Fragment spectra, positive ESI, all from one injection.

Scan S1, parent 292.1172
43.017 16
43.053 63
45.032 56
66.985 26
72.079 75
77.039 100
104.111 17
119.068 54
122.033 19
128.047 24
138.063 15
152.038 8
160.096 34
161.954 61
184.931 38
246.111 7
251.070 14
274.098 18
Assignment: Composition C13H19NNaO5+; not identified further. Another ion of the same compound would help confirm this. Eluted at 3.4 min.

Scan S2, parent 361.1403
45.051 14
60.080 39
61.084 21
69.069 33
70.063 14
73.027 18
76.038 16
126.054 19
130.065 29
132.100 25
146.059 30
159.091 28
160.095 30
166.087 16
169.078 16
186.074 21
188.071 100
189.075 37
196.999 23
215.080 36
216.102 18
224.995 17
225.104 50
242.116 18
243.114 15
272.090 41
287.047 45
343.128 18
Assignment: Precursor loses H2O to 343.128, C6H10O4 to 215.080. Low-mass fragments fit 159.091 C10H11N2+, 130.065 C9H8N+, 76.038 C2H6NO2+, 73.027 C3H5O2+, 69.069 C5H9+. Possible markers: 159.091 (tryptophan immonium), 130.065 (indole methylene). Eluted at 3.4 min.

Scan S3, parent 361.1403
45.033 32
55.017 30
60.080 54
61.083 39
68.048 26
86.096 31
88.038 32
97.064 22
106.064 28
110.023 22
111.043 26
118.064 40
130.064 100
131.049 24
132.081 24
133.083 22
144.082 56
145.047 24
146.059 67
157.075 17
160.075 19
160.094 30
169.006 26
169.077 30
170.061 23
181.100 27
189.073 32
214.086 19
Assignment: Low-mass fragments fit 157.075 C10H9N2+, 130.064 C9H8N+, 118.064 C8H8N+, 110.023 C5H4NO2+, 106.064 C7H8N+, 86.096 C5H12N+, 60.080 C3H10N+, 55.017 C3H3O+, 45.033 C2H5O+. Possible markers: 130.064 (indole methylene), 86.096 (leucine or isoleucine immonium). Eluted at 3.4 min.

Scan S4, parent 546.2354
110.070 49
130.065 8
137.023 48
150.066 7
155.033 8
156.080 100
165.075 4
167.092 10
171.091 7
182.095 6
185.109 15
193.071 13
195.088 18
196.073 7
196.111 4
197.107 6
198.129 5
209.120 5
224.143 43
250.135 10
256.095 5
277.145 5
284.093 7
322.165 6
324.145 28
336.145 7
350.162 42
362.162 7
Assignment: Low-mass fragments fit 171.091 C11H11N2+, 156.080 C11H10N+, 130.065 C9H8N+, 110.070 C5H8N3+. Possible markers: 110.070 (histidine immonium). Eluted at 3.5 min.

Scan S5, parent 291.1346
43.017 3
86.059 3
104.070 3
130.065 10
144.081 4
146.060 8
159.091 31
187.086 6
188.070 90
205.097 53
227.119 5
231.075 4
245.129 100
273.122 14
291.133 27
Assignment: Likely formula C15H18N2O4 ([M+H]+, ion C15H19N2O4+). Eluted at 3.5 min.
Fragment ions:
- 130.065: C9H8N+
- 144.081: C10H10N+
- 146.060: C9H8NO+
- 159.091: C10H11N2+
- 187.086: C11H11N2O+
- 188.070: C11H10NO2+
- 205.097: C11H13N2O2+ (loss of C4H6O2)
- 231.075: C12H11N2O3+ (loss of C3H8O)
- 245.129: C14H17N2O2+ (loss of CH2O2)
- 273.122: C15H17N2O3+ (loss of H2O)
- 291.133: C15H19N2O4+ precursor
Possible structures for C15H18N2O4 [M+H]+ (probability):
- 3-hydroxybutyroyl tryptophan, CC(O)CC(=O)NC(Cc1c[nH]c2ccccc12)C(=O)O (in silico): 8%
- 2-(2-hydroxybutanoylamino)-3-(1H-indol-3-yl)propanoic acid, CCC(O)C(=O)NC(Cc1c[nH]c2ccccc12)C(=O)O (in silico): 5%
- CCC(O)CC(=O)NC(Cc1c[nH]c2c1=CC=C=2)C(=O)O (in silico): 3%
- something else: 84%

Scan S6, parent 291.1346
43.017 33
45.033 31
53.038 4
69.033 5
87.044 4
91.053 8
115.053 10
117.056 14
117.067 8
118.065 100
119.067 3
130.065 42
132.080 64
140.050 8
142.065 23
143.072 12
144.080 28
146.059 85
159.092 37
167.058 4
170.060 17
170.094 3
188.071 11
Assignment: Likely formula C15H18N2O4 ([M+H]+, ion C15H19N2O4+). Likely class: Carboxylic acids and derivatives. Eluted at 3.5 min.
Fragment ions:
- 43.017: C2H3O+
- 45.033: C2H5O+
- 53.038: C4H5+
- 69.033: C4H5O+
- 87.044: C4H7O2+
- 91.053: C7H7+
- 115.053: C9H7+
- 118.065: C8H8N+
- 130.065: C9H8N+
- 132.080: C9H10N+
- 140.050: C10H6N+
- 142.065: C10H8N+
- 143.072: C10H9N+•
- 144.080: C10H10N+
- 146.059: C9H8NO+
- 159.092: C10H11N2+
- 170.060: C11H8NO+
- 188.071: C11H10NO2+
Possible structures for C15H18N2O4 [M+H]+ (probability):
- 3-hydroxybutyroyl tryptophan, CC(O)CC(=O)NC(Cc1c[nH]c2ccccc12)C(=O)O (in silico): 7%
- CC(C)OC(=O)NC(Cc1c[nH]c2ccccc12)C(=O)O: 4%
- something else: 89%

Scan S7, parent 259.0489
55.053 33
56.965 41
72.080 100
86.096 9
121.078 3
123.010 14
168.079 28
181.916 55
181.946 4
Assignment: Composition C14H8N2NaO2+; not identified further. Another ion of the same compound would help confirm this. Much of the strong signal is not assigned to this ion. Eluted at 3.5 min.

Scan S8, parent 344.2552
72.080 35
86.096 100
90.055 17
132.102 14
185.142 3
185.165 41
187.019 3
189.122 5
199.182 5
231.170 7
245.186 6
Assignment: [M+H]+ of C17H33N3O4; a weak lead is Val-Leu-Ile, CCC(C)C(NC(=O)C(CC(C)C)NC(=O)C(N)C(C)C)C(=O)O or something close to it. Eluted at 3.6 min.
Fragment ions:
- 72.080: C4H10N+
- 86.096: C5H12N+
- 90.055: C3H8NO2+
- 132.102: C6H14NO2+
- 185.165: C10H21N2O+
- 189.122: C8H17N2O3+
- 231.170: C11H23N2O3+
- 245.186: C12H25N2O3+ (loss of C5H9NO)
Possible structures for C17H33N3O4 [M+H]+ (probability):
- Val-Ile-Ile, CCC(C)C(NC(=O)C(NC(=O)C(N)C(C)C)C(C)CC)C(=O)O: 6%
- Val-Ile-Leu, CCC(C)C(NC(=O)C(N)C(C)C)C(=O)NC(CC(C)C)C(=O)O: 4%
- Val-Leu-Ile, CCC(C)C(NC(=O)C(CC(C)C)NC(=O)C(N)C(C)C)C(=O)O: 3%
- something else: 87%

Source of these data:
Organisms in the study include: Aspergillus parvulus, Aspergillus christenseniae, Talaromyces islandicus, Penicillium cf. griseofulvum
Acquired on: 6545 Q-TOF LC/MS
Dataset: Production of fungal quinones - problems and prospects MS data
